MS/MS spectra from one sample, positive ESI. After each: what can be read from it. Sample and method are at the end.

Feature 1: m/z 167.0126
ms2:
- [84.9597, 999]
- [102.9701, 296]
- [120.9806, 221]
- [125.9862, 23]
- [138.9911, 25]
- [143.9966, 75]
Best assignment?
Likely inorganic or metal-containing ion. Estimated probability 0.80. RT 83 s.

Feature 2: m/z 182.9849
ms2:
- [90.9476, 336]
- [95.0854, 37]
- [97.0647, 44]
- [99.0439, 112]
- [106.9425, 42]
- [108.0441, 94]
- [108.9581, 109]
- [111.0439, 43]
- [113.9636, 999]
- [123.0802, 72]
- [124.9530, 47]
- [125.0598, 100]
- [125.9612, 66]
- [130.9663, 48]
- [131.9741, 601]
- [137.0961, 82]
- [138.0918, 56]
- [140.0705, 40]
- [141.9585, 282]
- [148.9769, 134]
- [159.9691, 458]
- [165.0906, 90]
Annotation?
Likely iron adduct ion: FeC5H7N2O2+. Estimated probability 0.91. RT 84 s.

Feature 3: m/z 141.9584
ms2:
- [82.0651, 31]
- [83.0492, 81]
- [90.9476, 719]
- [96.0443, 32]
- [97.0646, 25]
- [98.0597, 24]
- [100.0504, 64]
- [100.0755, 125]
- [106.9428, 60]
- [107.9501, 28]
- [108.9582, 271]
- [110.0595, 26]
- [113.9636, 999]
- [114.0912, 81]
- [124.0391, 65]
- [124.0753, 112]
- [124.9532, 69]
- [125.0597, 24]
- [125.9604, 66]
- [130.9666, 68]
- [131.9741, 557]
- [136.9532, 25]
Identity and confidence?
Likely iron adduct ion: FeC3H4NO2+. Estimated probability 0.97. RT 84 s.

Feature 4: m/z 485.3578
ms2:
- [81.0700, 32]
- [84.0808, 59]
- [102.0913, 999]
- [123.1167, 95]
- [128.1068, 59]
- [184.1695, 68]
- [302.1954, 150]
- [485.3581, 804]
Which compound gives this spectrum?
[M+H]+ of C26H48N2O6, probably CC1(C)CC(OC(=O)CCC(=O)OC2CC(C)(C)N(CCO)C(C)(C)C2)CC(C)(C)N1CCO. Likely class: Piperidines. Estimated probability 0.72. RT 85 s.
Chance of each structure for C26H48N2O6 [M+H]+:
72% CC1(C)CC(OC(=O)CCC(=O)OC2CC(C)(C)N(CCO)C(C)(C)C2)CC(C)(C)N1CCO
4% CCON1C(C)(C)CC(OC(=O)CCC(=O)OC2CC(C)(C)N(OCC)C(C)(C)C2)CC1(C)C
24% not listed
Peaks:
m/z 84.0808 C5H10N+ tetrahydropyridinium (piperidine type)
m/z 102.0913 C5H12NO+
m/z 123.1167 C9H15+
m/z 128.1068 C7H14NO+
m/z 184.1695 C11H22NO+ (*C1CC(C)(C)N(CCO)C(C)(C)C1)
m/z 302.1954 C15H28NO5+ (*OC(=O)CCC(=O)OC1CC(C)(C)N(CCO)C(C)(C)C1)
m/z 485.3581 precursor

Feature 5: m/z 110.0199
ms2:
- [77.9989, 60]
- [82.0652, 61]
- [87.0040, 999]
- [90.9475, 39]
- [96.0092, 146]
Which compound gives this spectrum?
Likely magnesium adduct ion: MgC2H4N3O+. Estimated probability 0.92. RT 85 s.

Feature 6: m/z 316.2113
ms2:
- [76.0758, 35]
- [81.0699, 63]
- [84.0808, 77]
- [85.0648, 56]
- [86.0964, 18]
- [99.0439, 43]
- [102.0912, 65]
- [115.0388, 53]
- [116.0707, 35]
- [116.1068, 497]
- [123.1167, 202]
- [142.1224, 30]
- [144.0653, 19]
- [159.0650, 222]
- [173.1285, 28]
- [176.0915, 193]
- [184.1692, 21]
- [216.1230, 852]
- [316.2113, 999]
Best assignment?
Tentatively COC(=O)CCC(=O)OCCN1C(C)(C)CC(O)CC1(C)C (C16H29NO5, [M+H]+). Estimated probability 0.67. RT 86 s.
Chance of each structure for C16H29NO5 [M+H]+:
67% COC(=O)CCC(=O)OCCN1C(C)(C)CC(O)CC1(C)C
7% C=C(CC(=O)OC)OOCCN1C(C)(C)CC(O)CC1(C)C
3% COC(=O)CCC(=O)OCCN1C(C)(C)CCC(O)C1(C)C
23% not listed
Peaks:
m/z 76.0758 C3H10NO+
m/z 81.0699 C6H9+
m/z 84.0808 C5H10N+
m/z 85.0648 C5H9O+
m/z 99.0439 C5H7O2+
m/z 102.0912 C5H12NO+
m/z 115.0388 C5H7O3+
m/z 116.0707 C5H10NO2+
m/z 116.1068 C6H14NO+
m/z 123.1167 C9H15+
m/z 159.0650 C7H11O4+
m/z 176.0915 C7H14NO4+
m/z 216.1230 C10H18NO4+
m/z 316.2113 precursor

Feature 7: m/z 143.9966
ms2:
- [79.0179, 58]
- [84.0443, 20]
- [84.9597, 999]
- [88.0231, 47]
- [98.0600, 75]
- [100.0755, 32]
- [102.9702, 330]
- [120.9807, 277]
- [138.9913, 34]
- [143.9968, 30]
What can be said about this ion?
Likely calcium adduct ion: CaC3H6NO3+. Estimated probability 0.58. RT 87 s.

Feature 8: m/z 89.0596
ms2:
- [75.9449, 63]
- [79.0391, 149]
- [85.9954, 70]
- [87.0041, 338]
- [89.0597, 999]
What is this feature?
Ion formula C4H9O2+; adduct and structure open. A better scan would help confirm this. RT 88 s.

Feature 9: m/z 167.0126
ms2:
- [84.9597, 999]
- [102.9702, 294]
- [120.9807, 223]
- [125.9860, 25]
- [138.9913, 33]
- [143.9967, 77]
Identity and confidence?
Likely inorganic or metal-containing ion. Estimated probability 0.80. RT 89 s.

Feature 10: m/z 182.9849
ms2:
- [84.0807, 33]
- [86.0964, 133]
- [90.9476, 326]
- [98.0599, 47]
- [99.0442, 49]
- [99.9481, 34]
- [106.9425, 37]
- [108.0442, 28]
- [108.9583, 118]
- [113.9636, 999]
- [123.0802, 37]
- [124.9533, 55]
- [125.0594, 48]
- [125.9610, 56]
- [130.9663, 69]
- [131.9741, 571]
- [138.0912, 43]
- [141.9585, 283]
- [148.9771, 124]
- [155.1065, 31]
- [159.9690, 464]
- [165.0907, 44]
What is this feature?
Likely iron adduct ion: FeC5H7N2O2+. Estimated probability 0.91. RT 90 s.

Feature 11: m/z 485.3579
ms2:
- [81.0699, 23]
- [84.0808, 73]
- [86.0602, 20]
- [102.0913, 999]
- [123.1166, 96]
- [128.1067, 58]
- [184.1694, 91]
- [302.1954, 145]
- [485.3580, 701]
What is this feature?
[M+H]+ of C26H48N2O6, probably CC1(C)CC(OC(=O)CCC(=O)OC2CC(C)(C)N(CCO)C(C)(C)C2)CC(C)(C)N1CCO. Likely class: Piperidines. Estimated probability 0.72. RT 91 s.
Chance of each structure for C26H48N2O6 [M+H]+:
72% CC1(C)CC(OC(=O)CCC(=O)OC2CC(C)(C)N(CCO)C(C)(C)C2)CC(C)(C)N1CCO
4% CCON1C(C)(C)CC(OC(=O)CCC(=O)OC2CC(C)(C)N(OCC)C(C)(C)C2)CC1(C)C
24% not listed
Peaks:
m/z 84.0808 C5H10N+ tetrahydropyridinium (piperidine type)
m/z 102.0913 C5H12NO+
m/z 123.1166 C9H15+
m/z 128.1067 C7H14NO+
m/z 184.1694 C11H22NO+ (*C1CC(C)(C)N(CCO)C(C)(C)C1)
m/z 302.1954 C15H28NO5+ (*OC(=O)CCC(=O)OC1CC(C)(C)N(CCO)C(C)(C)C1)
m/z 485.3580 precursor

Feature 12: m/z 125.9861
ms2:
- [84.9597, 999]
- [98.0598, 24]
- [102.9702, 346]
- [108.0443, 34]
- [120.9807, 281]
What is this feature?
Likely calcium adduct ion: CaC3H4NO2+. Estimated probability 0.65. RT 94 s.

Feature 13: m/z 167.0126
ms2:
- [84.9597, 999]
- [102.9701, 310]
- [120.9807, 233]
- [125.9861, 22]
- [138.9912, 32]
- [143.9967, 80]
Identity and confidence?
Likely inorganic or metal-containing ion. Estimated probability 0.80. RT 94 s.

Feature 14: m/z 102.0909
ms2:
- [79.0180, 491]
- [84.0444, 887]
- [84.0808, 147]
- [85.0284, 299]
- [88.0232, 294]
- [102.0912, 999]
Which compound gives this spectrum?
Ion formula C5H12NO+; adduct and structure open. May be an in-source fragment. RT 95 s.

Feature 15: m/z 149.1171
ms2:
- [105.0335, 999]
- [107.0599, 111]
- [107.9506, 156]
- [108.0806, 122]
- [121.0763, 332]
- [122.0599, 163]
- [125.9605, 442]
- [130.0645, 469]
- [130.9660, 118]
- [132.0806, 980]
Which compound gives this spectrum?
Ion formula C7H17O3+; adduct and structure open. A better scan would help confirm this. RT 96 s.

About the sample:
Species: Homo sapiens
Acquired on: Q Exactive
Method: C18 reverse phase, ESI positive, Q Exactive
Extract: methanol-water (1:1)
Clinical group: no disease reported
Material: tooth powder
Study: phase2 1000 teeth
MassIVE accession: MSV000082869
